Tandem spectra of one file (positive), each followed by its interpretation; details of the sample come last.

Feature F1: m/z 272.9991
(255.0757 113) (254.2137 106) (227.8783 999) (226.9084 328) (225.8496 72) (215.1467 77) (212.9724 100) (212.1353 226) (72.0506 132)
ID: Likely inorganic or metal-containing ion. This scan alone may not settle the call. tR 3.8 min.

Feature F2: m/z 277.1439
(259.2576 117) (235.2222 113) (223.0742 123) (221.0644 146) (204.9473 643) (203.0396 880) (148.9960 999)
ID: Ion formula C16H21O4+; adduct and structure open. This scan alone may not settle the call. Much of the strong signal is not assigned to this ion. tR 3.8 min.

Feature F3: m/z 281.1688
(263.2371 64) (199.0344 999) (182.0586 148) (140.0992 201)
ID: Ion formula probably C15H25N2OS+. This scan alone may not settle the call. Much of the strong signal is not assigned to this ion. tR 3.9 min.

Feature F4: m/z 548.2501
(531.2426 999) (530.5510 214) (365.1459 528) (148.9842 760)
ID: Ion formula C28H38NO10+; adduct and structure open. This scan alone may not settle the call. tR 3.9 min.

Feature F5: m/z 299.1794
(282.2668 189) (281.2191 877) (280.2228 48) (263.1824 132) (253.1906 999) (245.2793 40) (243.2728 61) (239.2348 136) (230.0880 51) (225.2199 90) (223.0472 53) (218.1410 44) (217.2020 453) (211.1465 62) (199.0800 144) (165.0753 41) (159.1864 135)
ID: Ion formula probably C15H27N2O2S+. Another ion of the same compound would help confirm this. tR 3.9 min.

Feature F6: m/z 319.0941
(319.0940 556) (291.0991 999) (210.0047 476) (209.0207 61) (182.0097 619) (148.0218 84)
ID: C16H19N2OS2+; most likely C16H18N2OS2 as [M+H]+. No structure assigned. tR 4.0 min.
Annotated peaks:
- 319.0940 = C16H19N2OS2+ (precursor)
- 291.0991 = C15H19N2S2+
- 210.0047 = C9H8NOS2+
- 209.0207 = C9H9N2S2+
- 182.0097 = C8H8NS2+
- 148.0218 = C8H6NS+

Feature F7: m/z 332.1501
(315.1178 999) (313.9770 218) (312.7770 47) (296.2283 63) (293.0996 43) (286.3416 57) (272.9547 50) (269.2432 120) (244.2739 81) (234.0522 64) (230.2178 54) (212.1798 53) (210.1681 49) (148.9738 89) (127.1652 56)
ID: Ion formula probably C18H22NO5+. This scan alone may not settle the call. Much of the strong signal is not assigned to this ion. tR 4.0 min.

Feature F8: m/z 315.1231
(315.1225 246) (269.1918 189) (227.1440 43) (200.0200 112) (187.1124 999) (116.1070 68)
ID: Ion formula probably C18H19O5+. Another ion of the same compound would help confirm this. tR 4.0 min.
Annotated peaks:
- 315.1225 = C18H19O5+ (precursor)
- 227.1440 = C16H19O+
- 187.1124 = C13H15O+

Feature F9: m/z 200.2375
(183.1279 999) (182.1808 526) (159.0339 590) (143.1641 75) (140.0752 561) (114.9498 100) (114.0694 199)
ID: Ion formula C13H30N+; adduct and structure open. Much of the strong signal is not assigned to this ion. tR 4.0 min.

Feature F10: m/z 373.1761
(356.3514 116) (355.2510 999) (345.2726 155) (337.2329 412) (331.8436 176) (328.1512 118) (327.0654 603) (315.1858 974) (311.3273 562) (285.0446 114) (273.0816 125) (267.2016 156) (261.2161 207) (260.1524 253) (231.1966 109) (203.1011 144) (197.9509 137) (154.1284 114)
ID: Ion formula probably C20H25N2O5+. This scan alone may not settle the call. Much of the strong signal is not assigned to this ion. tR 4.1 min.

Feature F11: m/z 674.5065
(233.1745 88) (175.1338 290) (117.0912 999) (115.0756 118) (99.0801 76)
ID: [M+NH4]+ of C33H68O12; best candidate, uncertain: PPG (11), CC(O)COC(C)COC(C)COC(C)COC(C)COC(C)COC(C)COC(C)COC(C)COC(C)COC(C)CO. tR 4.1 min.
Annotated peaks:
- 233.1745 = C12H25O4+
- 175.1338 = C9H19O3+
- 117.0912 = C6H13O2+
- 115.0756 = C6H11O2+
- 99.0801 = C6H11O+
Candidates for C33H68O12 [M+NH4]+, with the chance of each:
- PPG (11), CC(O)COC(C)COC(C)COC(C)COC(C)COC(C)COC(C)COC(C)COC(C)COC(C)COC(C)CO, p=69%
- other, p=31%

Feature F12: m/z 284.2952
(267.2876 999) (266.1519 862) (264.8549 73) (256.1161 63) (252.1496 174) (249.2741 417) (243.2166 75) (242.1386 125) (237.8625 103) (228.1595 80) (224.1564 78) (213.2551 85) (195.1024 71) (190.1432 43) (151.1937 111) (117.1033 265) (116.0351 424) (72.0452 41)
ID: Ion formula probably C18H38NO+. Much of the strong signal is not assigned to this ion. tR 4.2 min.

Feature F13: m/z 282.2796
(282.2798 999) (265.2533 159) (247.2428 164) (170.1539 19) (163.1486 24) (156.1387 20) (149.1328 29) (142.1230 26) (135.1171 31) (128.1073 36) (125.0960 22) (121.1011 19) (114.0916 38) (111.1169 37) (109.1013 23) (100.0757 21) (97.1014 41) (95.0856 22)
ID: A weak lead: FA 18:1 amide, C18H35NO, [M+H]+. tR 4.3 min.
Annotated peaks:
- 282.2798 = C18H36NO+ (precursor)
- 265.2533 = C18H33O+
- 247.2428 = C18H31+
- 170.1539 = C10H20NO+
- 156.1387 = C9H18NO+
- 149.1328 = C11H17+
- 142.1230 = C8H16NO+
- 135.1171 = C10H15+
- 128.1073 = C7H14NO+
- 125.0960 = C8H13O+
- 121.1011 = C9H13+
- 114.0916 = C6H12NO+
- 111.1169 = C8H15+
- 109.1013 = C8H13+
- 100.0757 = C5H10NO+
- 97.1014 = C7H13+
- 95.0856 = C7H11+

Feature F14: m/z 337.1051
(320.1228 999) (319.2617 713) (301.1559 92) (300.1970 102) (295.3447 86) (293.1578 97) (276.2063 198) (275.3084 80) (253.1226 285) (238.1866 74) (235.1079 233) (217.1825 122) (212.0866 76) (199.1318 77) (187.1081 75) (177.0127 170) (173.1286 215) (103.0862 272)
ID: Ion formula probably C18H18NaO5+. Another ion of the same compound would help confirm this. Much of the strong signal is not assigned to this ion. tR 4.3 min.

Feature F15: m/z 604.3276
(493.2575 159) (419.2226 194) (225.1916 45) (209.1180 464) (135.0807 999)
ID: Likely CC(C)(c1ccc(O)cc1)c1ccc(OCC(O)COc2ccc(C(C)(C)c3ccc(OCC(O)CO)cc3)cc2)cc1 (C36H42O7, [M+NH4]+). tR 4.3 min.
Annotated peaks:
- 419.2226 = C27H31O4+
- 209.1180 = C12H17O3+
- 135.0807 = C9H11O+
Candidates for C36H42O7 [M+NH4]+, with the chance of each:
- CC(C)(c1ccc(O)cc1)c1ccc(OCC(O)COc2ccc(C(C)(C)c3ccc(OCC(O)CO)cc3)cc2)cc1, p=75%
- CC(C)(c1ccc(OCC(O)CO)cc1)c1ccc(Oc2ccc(C(C)(C)c3ccc(OCC(O)CO)cc3)cc2)cc1, p=4%
- other, p=21%

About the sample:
Source: Homo sapiens
Instrument: LTQ Orbitrap Velos
Study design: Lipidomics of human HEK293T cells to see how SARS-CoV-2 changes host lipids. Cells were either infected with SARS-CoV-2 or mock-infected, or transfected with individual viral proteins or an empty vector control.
Sample: material: cells; treatment: mock infection; strain: HEK293T-ACE2
Title: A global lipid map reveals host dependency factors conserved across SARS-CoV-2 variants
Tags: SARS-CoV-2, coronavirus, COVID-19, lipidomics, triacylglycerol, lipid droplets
